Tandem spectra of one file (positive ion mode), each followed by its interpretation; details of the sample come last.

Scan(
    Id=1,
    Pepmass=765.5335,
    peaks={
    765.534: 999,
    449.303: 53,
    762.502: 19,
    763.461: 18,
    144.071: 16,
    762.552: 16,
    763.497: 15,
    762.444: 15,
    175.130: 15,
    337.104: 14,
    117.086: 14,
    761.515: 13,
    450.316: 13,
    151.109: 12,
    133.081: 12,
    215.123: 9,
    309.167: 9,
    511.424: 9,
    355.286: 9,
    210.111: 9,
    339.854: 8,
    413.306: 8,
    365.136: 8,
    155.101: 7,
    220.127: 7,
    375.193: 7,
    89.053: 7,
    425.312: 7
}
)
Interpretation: Best ion formula, uncertain: C38H78NaO13+. This ion alone may not settle the call. Retention time: 5.2 min.

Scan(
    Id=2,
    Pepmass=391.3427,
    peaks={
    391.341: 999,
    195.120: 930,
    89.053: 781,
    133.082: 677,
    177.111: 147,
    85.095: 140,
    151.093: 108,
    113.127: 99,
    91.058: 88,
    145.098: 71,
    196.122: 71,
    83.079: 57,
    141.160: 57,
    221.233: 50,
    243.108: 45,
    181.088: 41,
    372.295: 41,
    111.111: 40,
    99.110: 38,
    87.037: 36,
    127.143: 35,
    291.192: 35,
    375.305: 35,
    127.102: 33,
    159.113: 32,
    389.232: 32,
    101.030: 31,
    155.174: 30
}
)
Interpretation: C22H47O5+; most likely C22H46O5 as [M+H]+. No structure assigned. Retention time: 5.3 min.

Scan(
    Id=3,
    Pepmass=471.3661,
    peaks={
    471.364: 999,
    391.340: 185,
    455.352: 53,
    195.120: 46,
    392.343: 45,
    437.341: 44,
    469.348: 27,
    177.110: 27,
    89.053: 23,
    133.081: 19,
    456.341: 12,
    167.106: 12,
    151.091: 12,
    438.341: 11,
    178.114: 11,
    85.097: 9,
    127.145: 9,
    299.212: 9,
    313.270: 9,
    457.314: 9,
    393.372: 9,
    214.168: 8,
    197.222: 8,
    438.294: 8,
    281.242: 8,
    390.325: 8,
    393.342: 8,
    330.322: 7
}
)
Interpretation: Best ion formula, uncertain: C27H51O6+. Confidence 0.69. Retention time: 5.2 min.
Fragment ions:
  167.106 = C10H15O2+
  195.120 = C8H19O5+
  313.270 = C19H37O3+
  391.340 = C22H47O5+ (loss of C5H4O)
  393.372 = C26H49O2+ (loss of CH2O4)
  471.364 = C27H51O6+ precursor

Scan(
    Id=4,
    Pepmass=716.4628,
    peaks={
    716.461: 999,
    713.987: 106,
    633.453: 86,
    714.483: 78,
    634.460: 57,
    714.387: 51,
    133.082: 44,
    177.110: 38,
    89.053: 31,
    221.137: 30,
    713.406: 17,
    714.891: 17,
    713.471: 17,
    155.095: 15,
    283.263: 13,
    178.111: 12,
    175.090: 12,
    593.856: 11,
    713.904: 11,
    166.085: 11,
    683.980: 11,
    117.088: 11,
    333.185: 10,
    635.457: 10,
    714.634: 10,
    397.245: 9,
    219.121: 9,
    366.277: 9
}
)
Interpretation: Best ion formula, uncertain: C34H70NO12S+. This scan alone may not settle the call. Retention time: 5.4 min.

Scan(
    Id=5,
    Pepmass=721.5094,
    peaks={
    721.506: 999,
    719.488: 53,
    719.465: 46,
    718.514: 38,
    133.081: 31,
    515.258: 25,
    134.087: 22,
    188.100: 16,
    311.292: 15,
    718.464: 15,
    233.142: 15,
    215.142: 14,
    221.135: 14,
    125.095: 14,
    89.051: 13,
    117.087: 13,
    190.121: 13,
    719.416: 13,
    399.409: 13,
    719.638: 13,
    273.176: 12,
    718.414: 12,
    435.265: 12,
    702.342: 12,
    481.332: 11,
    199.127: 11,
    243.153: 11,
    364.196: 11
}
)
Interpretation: Best ion formula, uncertain: C36H74NaO12+. This ion alone may not settle the call. Retention time: 5.3 min.

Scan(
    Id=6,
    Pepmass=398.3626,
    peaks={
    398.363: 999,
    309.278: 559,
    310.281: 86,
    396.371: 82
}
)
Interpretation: Best ion formula, uncertain: C24H48NO3+. This scan alone may not settle the call. Confidence 0.73. Retention time: 5.2 min.
Fragment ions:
  309.278 = C20H37O2+ (loss of C4H11NO)
  398.363 = C24H48NO3+ precursor

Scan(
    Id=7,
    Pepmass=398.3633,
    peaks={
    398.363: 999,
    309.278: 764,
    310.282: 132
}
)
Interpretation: [M]+ of C24H48NO3; a weak lead is CCCCCCCCC=CCCCCCCCC(=O)OCC[N+](C)(C)CCO or something close to it. Confidence 0.58. Retention time: 5.3 min.
Fragment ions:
  309.278 = C20H37O2+ (loss of C4H11NO)
  398.363 = C24H48NO3+ precursor
Chance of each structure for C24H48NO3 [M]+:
  CCCCCCCCC=CCCCCCCCC(=O)OCC[N+](C)(C)CCO, p=0.58
  other, p=0.42

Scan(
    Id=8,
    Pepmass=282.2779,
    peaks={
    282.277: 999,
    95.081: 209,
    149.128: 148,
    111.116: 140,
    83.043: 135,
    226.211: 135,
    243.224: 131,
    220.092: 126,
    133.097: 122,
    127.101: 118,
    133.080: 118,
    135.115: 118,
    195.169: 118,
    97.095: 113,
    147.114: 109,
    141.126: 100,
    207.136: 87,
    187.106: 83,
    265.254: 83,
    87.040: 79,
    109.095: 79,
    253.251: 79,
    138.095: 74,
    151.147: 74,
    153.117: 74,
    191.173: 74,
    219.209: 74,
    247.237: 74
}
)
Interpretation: Best ion formula, uncertain: C18H36NO+. Retention time: 5.2 min.

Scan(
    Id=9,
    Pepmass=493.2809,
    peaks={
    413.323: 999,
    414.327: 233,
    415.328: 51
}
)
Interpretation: [M+Na]+ of C22H46O8S; a weak lead is CCCCCCCCCCCCCCOCCOCCOCCOCCOS(=O)(=O)O or something close to it. Class: Organic sulfuric acids and derivatives. Confidence 0.51. Retention time: 5.3 min.
Fragment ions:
  413.323 = C22H46NaO5+ (loss of SO3)
Chance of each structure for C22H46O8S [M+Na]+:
  CCCCCCCCCCCCCCOCCOCCOCCOCCOS(=O)(=O)O, p=0.51
  other, p=0.49

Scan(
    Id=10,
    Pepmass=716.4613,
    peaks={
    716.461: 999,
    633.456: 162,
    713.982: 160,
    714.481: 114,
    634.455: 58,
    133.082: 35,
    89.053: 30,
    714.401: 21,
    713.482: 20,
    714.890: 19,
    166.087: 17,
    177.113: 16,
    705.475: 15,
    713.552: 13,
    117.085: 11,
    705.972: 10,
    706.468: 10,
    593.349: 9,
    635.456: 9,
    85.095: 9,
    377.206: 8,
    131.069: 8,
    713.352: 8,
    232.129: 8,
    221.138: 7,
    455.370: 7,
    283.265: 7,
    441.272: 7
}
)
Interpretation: Best ion formula, uncertain: C34H70NO12S+. This scan alone may not settle the call. Retention time: 5.4 min.

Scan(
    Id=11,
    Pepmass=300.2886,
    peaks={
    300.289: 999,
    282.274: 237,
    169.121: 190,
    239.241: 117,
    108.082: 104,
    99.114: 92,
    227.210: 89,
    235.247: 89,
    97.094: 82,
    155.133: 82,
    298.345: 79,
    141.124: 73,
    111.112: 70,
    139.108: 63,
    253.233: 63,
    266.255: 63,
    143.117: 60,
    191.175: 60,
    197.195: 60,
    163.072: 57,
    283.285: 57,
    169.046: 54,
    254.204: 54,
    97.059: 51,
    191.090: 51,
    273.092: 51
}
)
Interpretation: Best ion formula, uncertain: C18H38NO2+. Retention time: 5.2 min.

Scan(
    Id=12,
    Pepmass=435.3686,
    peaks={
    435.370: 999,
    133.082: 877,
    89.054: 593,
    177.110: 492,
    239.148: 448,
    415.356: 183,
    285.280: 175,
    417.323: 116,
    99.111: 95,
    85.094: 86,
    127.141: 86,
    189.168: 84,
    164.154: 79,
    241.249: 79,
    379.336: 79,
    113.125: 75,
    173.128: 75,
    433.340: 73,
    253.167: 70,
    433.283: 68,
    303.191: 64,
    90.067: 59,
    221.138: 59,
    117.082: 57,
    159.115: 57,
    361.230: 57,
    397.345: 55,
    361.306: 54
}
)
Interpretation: Best ion formula, uncertain: C24H51O6+. Retention time: 5.3 min.

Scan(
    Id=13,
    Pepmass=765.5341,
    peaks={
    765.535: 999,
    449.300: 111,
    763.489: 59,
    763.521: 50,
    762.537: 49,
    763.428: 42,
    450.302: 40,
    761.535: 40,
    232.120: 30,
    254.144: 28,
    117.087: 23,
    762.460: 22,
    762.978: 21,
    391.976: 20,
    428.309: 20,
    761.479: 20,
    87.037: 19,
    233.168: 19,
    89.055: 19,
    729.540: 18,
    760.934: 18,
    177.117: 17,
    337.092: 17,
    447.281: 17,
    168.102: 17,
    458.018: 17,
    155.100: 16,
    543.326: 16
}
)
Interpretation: Best ion formula, uncertain: C38H78NaO13+. This ion alone may not settle the call. Retention time: 5.2 min.

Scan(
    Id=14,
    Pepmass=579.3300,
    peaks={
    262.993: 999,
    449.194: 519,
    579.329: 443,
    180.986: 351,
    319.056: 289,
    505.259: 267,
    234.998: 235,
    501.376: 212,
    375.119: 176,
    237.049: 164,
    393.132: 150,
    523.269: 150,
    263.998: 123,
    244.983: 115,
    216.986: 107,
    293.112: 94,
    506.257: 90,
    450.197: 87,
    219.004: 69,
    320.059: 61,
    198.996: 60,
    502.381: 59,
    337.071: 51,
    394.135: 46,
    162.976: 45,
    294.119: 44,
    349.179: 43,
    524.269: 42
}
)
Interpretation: Best ion formula, uncertain: C28H52O10P+. Confidence 0.67. Retention time: 5.3 min.
Fragment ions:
  219.004 = C7H8O6P+
  234.998 = C7H8O7P+
  237.049 = C8H14O6P+
  244.983 = C8H6O7P+
  262.993 = C8H8O8P+
  293.112 = C12H22O6P+
  349.179 = C16H30O6P+
  393.132 = C16H26O9P+
  449.194 = C20H34O9P+
  505.259 = C24H42O9P+ (loss of C4H10O)
  523.269 = C24H44O10P+ (loss of C4H8)
  579.329 = C28H52O10P+ precursor

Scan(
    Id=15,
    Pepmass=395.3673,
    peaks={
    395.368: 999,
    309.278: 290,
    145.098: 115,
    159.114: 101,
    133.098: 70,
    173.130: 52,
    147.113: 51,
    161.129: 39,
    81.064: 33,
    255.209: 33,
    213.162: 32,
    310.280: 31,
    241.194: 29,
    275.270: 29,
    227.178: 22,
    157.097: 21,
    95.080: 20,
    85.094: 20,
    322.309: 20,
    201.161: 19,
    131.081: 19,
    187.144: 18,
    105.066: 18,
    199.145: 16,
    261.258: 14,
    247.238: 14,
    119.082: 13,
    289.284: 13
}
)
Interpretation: Best ion formula, uncertain: C29H47+. This scan alone may not settle the call. Retention time: 5.2 min.

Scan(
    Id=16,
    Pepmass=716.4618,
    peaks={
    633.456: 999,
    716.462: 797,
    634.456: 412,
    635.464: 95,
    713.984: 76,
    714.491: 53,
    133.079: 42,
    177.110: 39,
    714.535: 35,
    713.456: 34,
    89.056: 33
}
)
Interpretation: Best ion formula, uncertain: C34H70NO12S+. This scan alone may not settle the call. Confidence 0.73. Retention time: 5.4 min.
Fragment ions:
  633.456 = C34H65O10+ (loss of H5NO2S)
  635.464 = C34H67O10+ (loss of H3NO2S)
  716.462 = C34H70NO12S+ precursor

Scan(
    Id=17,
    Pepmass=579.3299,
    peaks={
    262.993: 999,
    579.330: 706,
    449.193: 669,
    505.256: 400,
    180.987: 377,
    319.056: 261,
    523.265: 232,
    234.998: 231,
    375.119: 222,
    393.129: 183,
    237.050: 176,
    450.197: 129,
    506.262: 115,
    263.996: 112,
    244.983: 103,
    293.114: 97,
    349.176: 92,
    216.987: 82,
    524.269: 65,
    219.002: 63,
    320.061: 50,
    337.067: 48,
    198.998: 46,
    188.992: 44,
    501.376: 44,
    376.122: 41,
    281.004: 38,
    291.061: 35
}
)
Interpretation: Best ion formula, uncertain: C28H52O10P+. Confidence 0.67. Retention time: 5.3 min.
Fragment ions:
  180.987 = C4H6O6P+
  188.992 = C6H6O5P+
  198.998 = C4H8O7P+
  216.987 = C7H6O6P+
  219.002 = C7H8O6P+
  234.998 = C7H8O7P+
  237.050 = C8H14O6P+
  244.983 = C8H6O7P+
  262.993 = C8H8O8P+
  337.067 = C12H18O9P+
  349.176 = C16H30O6P+
  393.129 = C16H26O9P+
  449.193 = C20H34O9P+
  505.256 = C24H42O9P+ (loss of C4H10O)
  523.265 = C24H44O10P+ (loss of C4H8)
  579.330 = C28H52O10P+ precursor

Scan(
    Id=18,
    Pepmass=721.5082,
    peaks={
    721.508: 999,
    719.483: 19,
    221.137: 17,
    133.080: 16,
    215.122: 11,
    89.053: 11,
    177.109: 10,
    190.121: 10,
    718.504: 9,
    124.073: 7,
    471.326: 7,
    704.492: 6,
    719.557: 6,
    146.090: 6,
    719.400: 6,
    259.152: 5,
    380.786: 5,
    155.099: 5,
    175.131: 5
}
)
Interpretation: Best ion formula, uncertain: C36H74NaO12+. This ion alone may not settle the call. Retention time: 5.2 min.

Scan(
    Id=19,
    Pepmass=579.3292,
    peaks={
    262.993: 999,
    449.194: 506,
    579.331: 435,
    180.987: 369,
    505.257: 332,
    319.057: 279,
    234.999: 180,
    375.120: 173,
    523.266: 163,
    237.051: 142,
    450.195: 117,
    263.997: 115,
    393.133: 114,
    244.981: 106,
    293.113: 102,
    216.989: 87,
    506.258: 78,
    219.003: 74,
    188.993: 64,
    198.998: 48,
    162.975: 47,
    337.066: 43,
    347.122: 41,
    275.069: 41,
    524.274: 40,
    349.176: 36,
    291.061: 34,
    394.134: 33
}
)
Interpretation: Best ion formula, uncertain: C28H52O10P+. Confidence 0.67. Retention time: 5.3 min.
Fragment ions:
  180.987 = C4H6O6P+
  188.993 = C6H6O5P+
  198.998 = C4H8O7P+
  216.989 = C7H6O6P+
  219.003 = C7H8O6P+
  262.993 = C8H8O8P+
  337.066 = C12H18O9P+
  347.122 = C15H24O7P+
  393.133 = C16H26O9P+
  449.194 = C20H34O9P+
  505.257 = C24H42O9P+ (loss of C4H10O)
  523.266 = C24H44O10P+ (loss of C4H8)
  579.331 = C28H52O10P+ precursor

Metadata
Organism: Homo sapiens
Acquired on: maXis
Study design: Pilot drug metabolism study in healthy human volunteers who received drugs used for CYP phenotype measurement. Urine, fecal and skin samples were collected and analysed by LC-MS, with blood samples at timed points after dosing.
Run details: material: skin; clinical group: healthy
Study: DrugMetabolism
Repository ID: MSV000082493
